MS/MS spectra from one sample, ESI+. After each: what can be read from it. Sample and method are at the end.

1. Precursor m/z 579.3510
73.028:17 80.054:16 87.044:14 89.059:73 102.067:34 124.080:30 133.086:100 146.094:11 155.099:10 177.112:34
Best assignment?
Fragments with one fitting formula: 89.059 C4H9O2+, 87.044 C4H7O2+, 73.028 C3H5O2+. Possible markers: 89.059 (polyethylene glycol unit). Retention time: 4.6 min.

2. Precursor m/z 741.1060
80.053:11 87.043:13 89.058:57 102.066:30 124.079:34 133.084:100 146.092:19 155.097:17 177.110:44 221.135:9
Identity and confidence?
Fragments with one fitting formula: 89.058 C4H9O2+, 87.043 C4H7O2+. Possible markers: 89.058 (polyethylene glycol unit). Retention time: 4.8 min.

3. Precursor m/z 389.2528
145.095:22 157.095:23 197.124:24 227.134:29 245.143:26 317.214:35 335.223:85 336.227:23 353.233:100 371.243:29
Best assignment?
Precursor loses H2O to 371.243, 2 H2O to 353.233, 3 H2O to 335.223. Fragments with one fitting formula: 145.095 C6H13N2O2+. Retention time: 5.0 min.

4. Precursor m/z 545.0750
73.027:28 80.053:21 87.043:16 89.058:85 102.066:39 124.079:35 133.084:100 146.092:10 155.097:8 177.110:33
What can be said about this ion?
Formula candidates: C24H16F3N4O6S+ (89% of fragment height). Fragments with one fitting formula: 89.058 C4H9O2+, 87.043 C4H7O2+, 73.027 C3H5O2+. Possible markers: 89.058 (polyethylene glycol unit). Retention time: 4.8 min.

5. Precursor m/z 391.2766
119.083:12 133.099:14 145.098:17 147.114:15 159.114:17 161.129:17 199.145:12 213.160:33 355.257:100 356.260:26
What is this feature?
Precursor loses 2 H2O to 355.257. Retention time: 5.3 min.

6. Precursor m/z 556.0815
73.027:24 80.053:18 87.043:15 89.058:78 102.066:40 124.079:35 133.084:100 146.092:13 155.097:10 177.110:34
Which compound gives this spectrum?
Fragments with one fitting formula: 89.058 C4H9O2+, 87.043 C4H7O2+, 73.027 C3H5O2+. Possible markers: 89.058 (polyethylene glycol unit). Retention time: 4.8 min.

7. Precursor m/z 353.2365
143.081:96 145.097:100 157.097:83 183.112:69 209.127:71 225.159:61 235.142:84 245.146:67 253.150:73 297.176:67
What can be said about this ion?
Precursor loses C4H8 to 297.176. Retention time: 5.1 min.

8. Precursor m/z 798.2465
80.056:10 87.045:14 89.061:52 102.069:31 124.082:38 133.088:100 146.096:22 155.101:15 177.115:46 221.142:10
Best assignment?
Fragments with one fitting formula: 89.061 C4H9O2+, 87.045 C4H7O2+. Possible markers: 89.061 (polyethylene glycol unit). Retention time: 4.9 min.

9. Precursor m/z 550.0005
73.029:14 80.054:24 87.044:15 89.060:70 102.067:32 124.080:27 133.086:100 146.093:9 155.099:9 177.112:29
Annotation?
Fragments with one fitting formula: 89.060 C4H9O2+, 87.044 C4H7O2+, 73.029 C3H5O2+. Possible markers: 89.060 (polyethylene glycol unit). Retention time: 4.6 min.

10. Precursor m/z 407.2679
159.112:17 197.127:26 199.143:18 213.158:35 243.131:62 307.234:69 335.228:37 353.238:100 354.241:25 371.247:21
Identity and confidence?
Precursor loses 2 H2O to 371.247, 3 H2O to 353.238. Retention time: 5.1 min.

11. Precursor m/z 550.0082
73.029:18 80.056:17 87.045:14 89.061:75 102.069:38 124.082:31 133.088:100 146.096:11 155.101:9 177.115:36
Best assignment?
Fragments with one fitting formula: 89.061 C4H9O2+, 87.045 C4H7O2+, 73.029 C3H5O2+. Possible markers: 89.061 (polyethylene glycol unit). Retention time: 4.6 min.

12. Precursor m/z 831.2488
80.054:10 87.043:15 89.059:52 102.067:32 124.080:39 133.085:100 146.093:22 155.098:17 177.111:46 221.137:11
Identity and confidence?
Fragments with one fitting formula: 89.059 C4H9O2+, 87.043 C4H7O2+. Possible markers: 89.059 (polyethylene glycol unit). Retention time: 4.9 min.

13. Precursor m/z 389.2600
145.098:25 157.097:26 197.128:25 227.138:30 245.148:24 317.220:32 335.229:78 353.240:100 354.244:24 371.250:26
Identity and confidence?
Formula candidates: C19H37N2O6+ (95% of fragment height). Precursor loses H2O to 371.250, 2 H2O to 353.240, 3 H2O to 335.229. Retention time: 5.1 min.

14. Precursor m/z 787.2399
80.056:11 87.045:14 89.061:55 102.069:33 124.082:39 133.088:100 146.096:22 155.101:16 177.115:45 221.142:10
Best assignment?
Fragments with one fitting formula: 89.061 C4H9O2+, 87.045 C4H7O2+. Possible markers: 89.061 (polyethylene glycol unit). Retention time: 4.9 min.

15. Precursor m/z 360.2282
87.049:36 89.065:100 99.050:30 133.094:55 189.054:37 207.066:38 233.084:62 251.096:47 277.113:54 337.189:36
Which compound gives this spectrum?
Best ion formula, uncertain: C20H30N3O3+. This scan alone may not settle the call. Some main peaks are unassigned, so the spectrum may be mixed. Retention time: 4.0 min.

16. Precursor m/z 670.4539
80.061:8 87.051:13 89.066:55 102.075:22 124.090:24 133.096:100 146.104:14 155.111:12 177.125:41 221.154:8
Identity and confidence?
Fragments with one fitting formula: 133.096 C5H13N2O2+. Retention time: 4.5 min.

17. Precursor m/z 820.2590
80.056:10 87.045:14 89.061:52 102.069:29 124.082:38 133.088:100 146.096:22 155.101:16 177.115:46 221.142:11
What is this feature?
Fragments with one fitting formula: 89.061 C4H9O2+, 87.045 C4H7O2+. Possible markers: 89.061 (polyethylene glycol unit). Retention time: 4.9 min.

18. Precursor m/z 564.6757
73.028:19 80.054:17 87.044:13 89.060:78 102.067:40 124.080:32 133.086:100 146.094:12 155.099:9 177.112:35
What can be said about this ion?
Fragments with one fitting formula: 89.060 C4H9O2+, 87.044 C4H7O2+, 73.028 C3H5O2+. Possible markers: 89.060 (polyethylene glycol unit). Retention time: 4.6 min.

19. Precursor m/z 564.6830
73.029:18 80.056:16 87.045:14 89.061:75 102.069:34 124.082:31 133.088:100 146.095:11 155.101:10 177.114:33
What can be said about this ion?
Fragments with one fitting formula: 89.061 C4H9O2+, 87.045 C4H7O2+, 73.029 C3H5O2+. Possible markers: 89.061 (polyethylene glycol unit). Retention time: 4.6 min.

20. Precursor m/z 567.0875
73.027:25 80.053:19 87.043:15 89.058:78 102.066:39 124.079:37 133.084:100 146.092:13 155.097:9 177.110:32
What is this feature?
Fragments with one fitting formula: 89.058 C4H9O2+, 87.043 C4H7O2+, 73.027 C3H5O2+. Possible markers: 89.058 (polyethylene glycol unit). Retention time: 4.7 min.

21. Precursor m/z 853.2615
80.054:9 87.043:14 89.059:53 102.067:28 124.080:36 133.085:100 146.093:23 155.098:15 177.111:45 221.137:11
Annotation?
Fragments with one fitting formula: 89.059 C4H9O2+, 87.043 C4H7O2+. Possible markers: 89.059 (polyethylene glycol unit). Retention time: 4.9 min.

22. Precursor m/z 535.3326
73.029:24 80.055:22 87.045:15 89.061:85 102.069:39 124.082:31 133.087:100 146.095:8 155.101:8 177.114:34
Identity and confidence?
Fragments with one fitting formula: 89.061 C4H9O2+, 87.045 C4H7O2+, 73.029 C3H5O2+. Possible markers: 89.061 (polyethylene glycol unit). Retention time: 4.6 min.

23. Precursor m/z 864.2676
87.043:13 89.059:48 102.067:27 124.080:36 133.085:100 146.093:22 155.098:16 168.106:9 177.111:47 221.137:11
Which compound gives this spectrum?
Fragments with one fitting formula: 89.059 C4H9O2+, 87.043 C4H7O2+. Possible markers: 89.059 (polyethylene glycol unit). Retention time: 4.9 min.

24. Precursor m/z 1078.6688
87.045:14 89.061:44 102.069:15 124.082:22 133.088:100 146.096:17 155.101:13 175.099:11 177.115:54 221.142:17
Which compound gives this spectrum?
Best ion formula, uncertain: C47H100NO25+. Retention time: 4.9 min.
Peaks:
  89.061 C4H9O2+
  87.045 C4H7O2+

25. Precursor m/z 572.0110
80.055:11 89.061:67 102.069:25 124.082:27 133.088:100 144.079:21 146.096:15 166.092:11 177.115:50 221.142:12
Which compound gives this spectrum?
Fragments with one fitting formula: 89.061 C4H9O2+. Possible markers: 89.061 (polyethylene glycol unit). Retention time: 4.6 min.

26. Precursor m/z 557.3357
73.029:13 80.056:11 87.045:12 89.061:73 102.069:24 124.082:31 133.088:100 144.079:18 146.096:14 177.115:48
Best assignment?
Fragments with one fitting formula: 89.061 C4H9O2+, 87.045 C4H7O2+, 73.029 C3H5O2+. Possible markers: 89.061 (polyethylene glycol unit). Retention time: 4.6 min.

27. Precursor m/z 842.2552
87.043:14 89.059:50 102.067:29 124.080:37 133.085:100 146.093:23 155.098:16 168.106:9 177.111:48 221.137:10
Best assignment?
Fragments with one fitting formula: 89.059 C4H9O2+, 87.043 C4H7O2+. Possible markers: 89.059 (polyethylene glycol unit). Retention time: 4.9 min.

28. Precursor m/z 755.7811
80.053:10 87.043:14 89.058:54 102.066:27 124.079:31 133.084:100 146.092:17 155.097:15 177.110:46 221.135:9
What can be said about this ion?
Fragments with one fitting formula: 89.058 C4H9O2+, 87.043 C4H7O2+. Possible markers: 89.058 (polyethylene glycol unit). Retention time: 4.8 min.

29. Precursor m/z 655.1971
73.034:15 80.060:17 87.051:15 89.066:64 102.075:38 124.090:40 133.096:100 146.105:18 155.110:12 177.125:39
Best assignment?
Fragments with one fitting formula: 133.096 C5H13N2O2+. Retention time: 4.8 min.

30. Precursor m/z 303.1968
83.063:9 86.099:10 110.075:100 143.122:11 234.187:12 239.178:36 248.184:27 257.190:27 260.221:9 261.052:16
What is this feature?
Precursor loses CH2O2 to 257.190, CH2O2 + H2O to 239.178. Retention time: 3.6 min.

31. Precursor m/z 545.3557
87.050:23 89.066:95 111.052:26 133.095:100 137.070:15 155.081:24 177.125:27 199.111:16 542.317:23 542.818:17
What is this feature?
Fragments with one fitting formula: 133.095 C5H13N2O2+. Retention time: 4.1 min.

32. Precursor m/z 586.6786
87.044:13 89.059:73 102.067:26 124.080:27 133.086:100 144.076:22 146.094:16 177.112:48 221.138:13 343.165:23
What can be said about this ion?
Fragments with one fitting formula: 89.059 C4H9O2+, 87.044 C4H7O2+. Possible markers: 89.059 (polyethylene glycol unit). Retention time: 4.6 min.

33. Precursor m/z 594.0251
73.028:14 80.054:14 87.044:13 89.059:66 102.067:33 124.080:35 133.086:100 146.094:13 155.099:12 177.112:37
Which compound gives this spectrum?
Fragments with one fitting formula: 89.059 C4H9O2+, 87.044 C4H7O2+, 73.028 C3H5O2+. Possible markers: 89.059 (polyethylene glycol unit). Retention time: 4.6 min.

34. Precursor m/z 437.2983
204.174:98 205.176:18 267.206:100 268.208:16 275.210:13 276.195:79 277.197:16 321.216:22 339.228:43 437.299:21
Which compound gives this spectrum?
Best ion formula, uncertain: C24H41N2O5+. Retention time: 5.3 min.
Peaks:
  437.299 C24H41N2O5+ (precursor)
  321.216 C18H29N2O3+ (C6H12O2 lost)
  276.195 C17H26NO2+ (C7H15NO3 lost)
  275.210 C17H27N2O+ (C7H14O4 lost)
  267.206 C15H27N2O2+ (C9H14O3 lost)
  204.174 C14H22N+

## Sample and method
Organism or sample type: Homo sapiens
MS platform: maXis
Material: feces (swab extract)
Method: C18 RP-UHPLC, positive ESI, Bruker maXis Impact HD
Extract: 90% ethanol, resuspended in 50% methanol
Data set: feeding study
MassIVE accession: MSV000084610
